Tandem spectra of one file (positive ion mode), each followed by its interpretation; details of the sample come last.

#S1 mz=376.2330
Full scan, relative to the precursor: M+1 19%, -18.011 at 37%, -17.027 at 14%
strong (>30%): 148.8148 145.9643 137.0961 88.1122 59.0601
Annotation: Tentative composition C18H34NO7+. Another ion of the same compound would help confirm this. Observed at 18.9 min. CE 30.
Assigned peaks: 137.0961 = C9H13O+; 88.1122 = C5H14N+

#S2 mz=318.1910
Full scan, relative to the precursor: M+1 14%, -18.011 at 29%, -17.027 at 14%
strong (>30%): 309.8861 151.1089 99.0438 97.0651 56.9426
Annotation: Tentative composition C15H28NO6+. Much of the strong signal is not assigned to this ion. Observed at 18.9 min. CE 30.

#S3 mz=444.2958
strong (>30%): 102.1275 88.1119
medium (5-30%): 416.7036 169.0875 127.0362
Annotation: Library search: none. No formula scored well. Fragments with one fitting formula: 102.1275 C6H16N+, 88.1119 C5H14N+. The spectrum may be mixed. Observed at 18.8 min. CE 30.

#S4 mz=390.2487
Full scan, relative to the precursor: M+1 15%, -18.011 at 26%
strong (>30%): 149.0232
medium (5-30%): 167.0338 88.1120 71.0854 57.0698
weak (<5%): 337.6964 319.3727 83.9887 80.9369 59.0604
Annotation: Tentative composition C19H36NO7+. Another ion of the same compound would help confirm this. Observed at 18.9 min. CE 30.
Assigned peaks: 167.0338 = C8H7O4+; 149.0232 = C8H5O3+; 88.1120 = C5H14N+; 71.0854 = C5H11+; 57.0698 = C4H9+

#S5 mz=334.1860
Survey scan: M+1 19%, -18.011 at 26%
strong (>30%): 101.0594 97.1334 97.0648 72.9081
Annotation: Tentative composition C15H28NO7+. A better scan would help confirm this. Observed at 18.9 min. CE 30.
Assigned peaks: 101.0594 = C5H9O2+; 97.0648 = C6H9O+

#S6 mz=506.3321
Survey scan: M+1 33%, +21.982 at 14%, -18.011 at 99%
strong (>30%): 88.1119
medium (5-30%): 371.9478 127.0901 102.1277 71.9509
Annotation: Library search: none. Tentative formulas, best first: C25H48NO9+, score 0.42. Fragments with one fitting formula: 102.1277 C6H16N+, 88.1119 C5H14N+. Observed at 18.9 min. CE 30.

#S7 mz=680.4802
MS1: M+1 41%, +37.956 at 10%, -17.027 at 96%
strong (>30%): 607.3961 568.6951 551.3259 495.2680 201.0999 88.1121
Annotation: The ion is C42H67NO4P+. Another ion of the same compound would help confirm this. Observed at 18.9 min. CE 30.

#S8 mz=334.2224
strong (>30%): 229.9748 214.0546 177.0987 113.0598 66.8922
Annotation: Tentative composition C16H32NO6+. A better scan would help confirm this. Much of the strong signal is not assigned to this ion. The spectrum may be mixed. Observed at 18.9 min. CE 30.

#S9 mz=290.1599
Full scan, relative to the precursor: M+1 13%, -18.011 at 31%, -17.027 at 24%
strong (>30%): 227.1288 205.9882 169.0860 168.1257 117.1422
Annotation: Tentative composition C13H24NO6+. A better scan would help confirm this. Observed at 18.8 min. CE 30.

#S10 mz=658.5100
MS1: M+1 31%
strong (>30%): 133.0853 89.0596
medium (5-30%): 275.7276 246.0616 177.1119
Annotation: C33H72NO11+; most likely C33H68O11 as [M+NH4]+. No structure assigned. Observed at 18.9 min. CE 30.
Assigned peaks: 177.1119 = C8H17O4+; 133.0853 = C6H13O3+; 89.0596 = C4H9O2+
Candidates for C33H68O11 [M+NH4]+, with the chance of each: C13-Alcohol-10-ethoxylate, CCCCCCCCCCCCCOCCOCCOCCOCCOCCOCCOCCOCCOCCOCCO: 0.15; not listed: 0.85

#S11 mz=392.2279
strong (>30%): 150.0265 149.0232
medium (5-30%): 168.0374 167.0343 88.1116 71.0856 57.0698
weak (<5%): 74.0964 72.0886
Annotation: Tentative composition C18H34NO8+. Another ion of the same compound would help confirm this. The spectrum may be mixed. Observed at 18.9 min. CE 30.
Assigned peaks: 167.0343 = C8H7O4+; 149.0232 = C8H5O3+; 88.1116 = C5H14N+; 71.0856 = C5H11+; 57.0698 = C4H9+

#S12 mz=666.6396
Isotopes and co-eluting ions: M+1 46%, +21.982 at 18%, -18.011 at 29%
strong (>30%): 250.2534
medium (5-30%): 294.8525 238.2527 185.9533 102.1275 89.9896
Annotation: A weak lead: Cer 42:1;O3, C42H83NO4, [M+H]+. Observed at 18.9 min. CE 30.
Assigned peaks: 250.2534 = C17H32N+; 238.2527 = C16H32N+; 102.1275 = C6H16N+

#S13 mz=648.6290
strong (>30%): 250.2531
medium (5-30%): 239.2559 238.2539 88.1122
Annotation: Likely the lipid Cer 42:2;O2 (C42H81NO3, [M+H]+). The spectrum may be mixed. Observed at 18.9 min. CE 30.
Assigned peaks: 250.2531 = C17H32N+; 88.1122 = C5H14N+

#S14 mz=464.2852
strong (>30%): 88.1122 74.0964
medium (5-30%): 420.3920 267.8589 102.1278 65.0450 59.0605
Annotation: Tentative composition C22H42NO9+. Another ion of the same compound would help confirm this. The spectrum may be mixed. Observed at 18.8 min. CE 30.
Assigned peaks: 102.1278 = C6H16N+; 88.1122 = C5H14N+; 74.0964 = C4H12N+

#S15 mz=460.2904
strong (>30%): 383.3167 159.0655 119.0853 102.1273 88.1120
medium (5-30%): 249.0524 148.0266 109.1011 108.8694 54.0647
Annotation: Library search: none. No formula scored well. Fragments with one fitting formula: 119.0853 C9H11+, 109.1011 C8H13+, 102.1273 C6H16N+, 88.1120 C5H14N+. The spectrum may be mixed. Observed at 18.8 min. CE 30.

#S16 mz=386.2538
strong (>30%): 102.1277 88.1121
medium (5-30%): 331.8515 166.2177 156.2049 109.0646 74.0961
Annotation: Tentative composition C20H36NO6+. A better scan would help confirm this. The spectrum may be mixed. Observed at 18.9 min. CE 30.
Assigned peaks: 109.0646 = C7H9O+; 102.1277 = C6H16N+; 88.1121 = C5H14N+; 74.0961 = C4H12N+

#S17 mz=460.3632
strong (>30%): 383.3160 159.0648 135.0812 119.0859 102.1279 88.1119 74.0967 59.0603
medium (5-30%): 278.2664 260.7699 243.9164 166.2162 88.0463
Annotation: Tentative composition C25H50NO6+. The spectrum may be mixed. Observed at 18.9 min. CE 30.
Assigned peaks: 383.3160 = C23H43O4+ (C2H7NO2 lost); 159.0648 = C7H11O4+; 119.0859 = C9H11+

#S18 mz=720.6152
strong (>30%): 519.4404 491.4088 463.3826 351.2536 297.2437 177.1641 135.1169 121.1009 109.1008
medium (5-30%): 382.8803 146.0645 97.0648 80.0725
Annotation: Tentative composition C44H82NO6+. Likely class: Glycerolipids. The spectrum may be mixed. Observed at 18.9 min. CE 30.
Assigned peaks: 519.4404 = C33H59O4+; 491.4088 = C31H55O4+; 297.2437 = C21H31N+•; 177.1641 = C13H21+; 135.1169 = C10H15+; 121.1009 = C9H13+; 109.1008 = C8H13+; 97.0648 = C6H9O+

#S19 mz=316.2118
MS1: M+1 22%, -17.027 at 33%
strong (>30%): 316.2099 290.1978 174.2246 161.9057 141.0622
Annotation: Tentative composition C16H30NO5+. A better scan would help confirm this. Observed at 18.9 min. CE 30.

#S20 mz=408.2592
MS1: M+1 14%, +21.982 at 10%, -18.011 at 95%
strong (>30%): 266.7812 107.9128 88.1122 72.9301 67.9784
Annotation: Tentative composition C19H38NO8+. A better scan would help confirm this. Much of the strong signal is not assigned to this ion. Observed at 18.9 min. CE 30.

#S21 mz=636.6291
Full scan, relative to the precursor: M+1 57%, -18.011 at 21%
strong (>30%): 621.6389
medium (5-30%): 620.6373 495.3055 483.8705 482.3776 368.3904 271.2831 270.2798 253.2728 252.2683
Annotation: Tentative composition C41H82NO3+. Much of the strong signal is not assigned to this ion. Observed at 18.9 min. CE 30.

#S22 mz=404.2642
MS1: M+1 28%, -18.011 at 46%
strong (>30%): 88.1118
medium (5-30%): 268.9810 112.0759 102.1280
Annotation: Tentative composition C20H38NO7+. Observed at 18.9 min. CE 30.
Assigned peaks: 112.0759 = C6H10NO+; 102.1280 = C6H16N+; 88.1118 = C5H14N+

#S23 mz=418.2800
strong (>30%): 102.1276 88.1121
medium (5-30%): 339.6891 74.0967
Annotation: Tentative composition C21H40NO7+. A better scan would help confirm this. The spectrum may be mixed. Observed at 18.9 min. CE 30.
Assigned peaks: 102.1276 = C6H16N+; 88.1121 = C5H14N+; 74.0967 = C4H12N+

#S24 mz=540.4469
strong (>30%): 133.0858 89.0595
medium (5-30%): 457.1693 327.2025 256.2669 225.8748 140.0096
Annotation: [M+NH4]+ of C28H58O8; a weak lead is CCCCCCCCCCCCCCOCCOCCOCCOCCOCCOCCOCCO or something close to it. Likely class: Organooxygen compounds. The spectrum may be mixed. Observed at 18.8 min. CE 30.
Candidates for C28H58O8 [M+NH4]+, with the chance of each: CCCCCCCCCCCCCCOCCOCCOCCOCCOCCOCCOCCO: 0.57; not listed: 0.43

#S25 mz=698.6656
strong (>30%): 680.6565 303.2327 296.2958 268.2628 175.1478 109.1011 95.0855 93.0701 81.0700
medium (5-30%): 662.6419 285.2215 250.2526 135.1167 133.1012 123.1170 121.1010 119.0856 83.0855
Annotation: The ion is C43H88NO5+. The spectrum may be mixed. Observed at 18.9 min. CE 30.
Assigned peaks: 662.6419 = C43H84NO3+ (2 H2O lost); 285.2215 = C20H29O+; 268.2628 = C17H34NO+; 250.2526 = C17H32N+; 175.1478 = C13H19+; 135.1167 = C10H15+; 133.1012 = C10H13+; 123.1170 = C9H15+; 121.1010 = C9H13+; 119.0856 = C9H11+; 109.1011 = C8H13+; 95.0855 = C7H11+; 93.0701 = C7H9+; 83.0855 = C6H11+; 81.0700 = C6H9+

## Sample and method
Source: Caenorhabditis elegans
Instrument: Thermo Orbitrap ID-X Tribrid
Run details: time: day 1 adult; material: whole worms (day 1 adults); medium: NGM plates with OP50, 51 mM NaCl; genotype: osm-8(dr170) ptr-23(dr180) double mutant; method: positive mode lipidomics, C18; sample source: C.Elegans tissue
Study: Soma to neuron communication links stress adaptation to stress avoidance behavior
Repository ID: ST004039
